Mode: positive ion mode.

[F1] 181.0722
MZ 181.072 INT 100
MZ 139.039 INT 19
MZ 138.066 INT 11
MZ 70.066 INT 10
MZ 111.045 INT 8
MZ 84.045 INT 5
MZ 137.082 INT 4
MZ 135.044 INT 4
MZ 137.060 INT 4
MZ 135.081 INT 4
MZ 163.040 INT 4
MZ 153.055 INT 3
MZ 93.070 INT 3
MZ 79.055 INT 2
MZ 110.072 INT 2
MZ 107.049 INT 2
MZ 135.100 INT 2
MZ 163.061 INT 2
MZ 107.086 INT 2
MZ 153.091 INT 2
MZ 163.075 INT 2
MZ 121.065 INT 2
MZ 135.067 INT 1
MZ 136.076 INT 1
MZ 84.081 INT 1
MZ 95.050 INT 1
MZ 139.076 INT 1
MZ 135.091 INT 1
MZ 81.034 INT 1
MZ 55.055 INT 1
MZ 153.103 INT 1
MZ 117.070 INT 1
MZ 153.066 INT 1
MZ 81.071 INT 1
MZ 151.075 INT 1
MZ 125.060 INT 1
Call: Ion formula probably C7H9N4O2+. Retention 0.6 min.

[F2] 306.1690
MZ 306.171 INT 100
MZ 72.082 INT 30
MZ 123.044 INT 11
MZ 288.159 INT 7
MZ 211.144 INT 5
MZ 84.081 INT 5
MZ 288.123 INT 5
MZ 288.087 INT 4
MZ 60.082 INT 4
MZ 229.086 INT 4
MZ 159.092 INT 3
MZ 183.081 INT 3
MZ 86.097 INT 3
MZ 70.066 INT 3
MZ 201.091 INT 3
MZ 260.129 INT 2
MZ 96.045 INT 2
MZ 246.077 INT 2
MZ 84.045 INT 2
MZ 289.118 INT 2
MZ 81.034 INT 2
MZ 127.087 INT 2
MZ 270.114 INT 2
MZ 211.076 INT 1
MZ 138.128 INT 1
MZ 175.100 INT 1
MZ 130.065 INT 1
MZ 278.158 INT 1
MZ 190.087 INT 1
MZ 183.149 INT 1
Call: Neutral losses: H2O to 288.159. Candidate ion formulas, none certain: C17H24NO4+ (69% of fragment height). If right, neutral C17H23NO4, [M+H]+. Under C17H24NO4+: peaks explained: 288.159 C17H22NO3+, 260.129 C15H18NO3+, 229.086 C14H13O3+, 211.076 C14H11O2+, 201.091 C13H13O2+, 190.087 C11H12NO2+, 138.128 C9H16N+, 130.065 C9H8N+, 123.044 C7H7O2+, 96.045 C5H6NO+, 86.097 C5H12N+, 84.081 C5H10N+, 84.045 C4H6NO+, 81.034 C5H5O+, 72.082 C4H10N+, 70.066 C4H8N+, 60.082 C3H10N+. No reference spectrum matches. Retention 0.6 min.

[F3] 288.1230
MZ 288.124 INT 100 "precursor"
MZ 229.110 INT 12 "C14H15NO2+•"
MZ 214.087 INT 7 "C13H12NO2+ loss of C3H6O2"
MZ 86.097 INT 6 "C5H12N+"
MZ 72.082 INT 4 "C4H10N+"
MZ 120.081 INT 3 "C8H10N+"
MZ 84.082 INT 3 "C5H10N+"
MZ 70.066 INT 3 "C4H8N+"
MZ 228.067 INT 2 "C13H10NO3+ loss of C3H8O"
MZ 215.095 INT 2 "C13H13NO2+•"
MZ 270.076 INT 2
MZ 175.120 INT 2
MZ 84.045 INT 2 "C4H6NO+"
MZ 242.081 INT 2
MZ 107.074 INT 1 "C7H9N+•"
MZ 129.103 INT 1
MZ 185.166 INT 1
MZ 131.049 INT 1 "C9H7O+"
MZ 110.061 INT 1 "C6H8NO+"
MZ 273.101 INT 1 "C15H15NO4+•"
MZ 126.056 INT 1 "C6H8NO2+"
MZ 116.071 INT 1 "C5H10NO2+"
MZ 108.045 INT 1 "C6H6NO+"
MZ 80.051 INT 1 "C5H6N+"
MZ 122.061 INT 1
MZ 90.094 INT 1
MZ 195.845 INT 1
MZ 213.160 INT 1
MZ 54.933 INT 1
Call: Ion formula probably C16H18NO4+. (p = 0.59). Retention 0.6 min.

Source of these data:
Organism: Homo sapiens
MS platform: Q Exactive
Study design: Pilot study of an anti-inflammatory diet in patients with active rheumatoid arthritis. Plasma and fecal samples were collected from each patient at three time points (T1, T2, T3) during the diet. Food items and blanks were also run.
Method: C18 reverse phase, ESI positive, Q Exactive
Extract: methanol-water (1:1)
Time: visit T1
Treatment: anti-inflammatory diet
Clinical group: rheumatoid arthritis
Material: feces
Data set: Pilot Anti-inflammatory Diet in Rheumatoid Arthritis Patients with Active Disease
Keywords: rheumatoid arthritis, diet
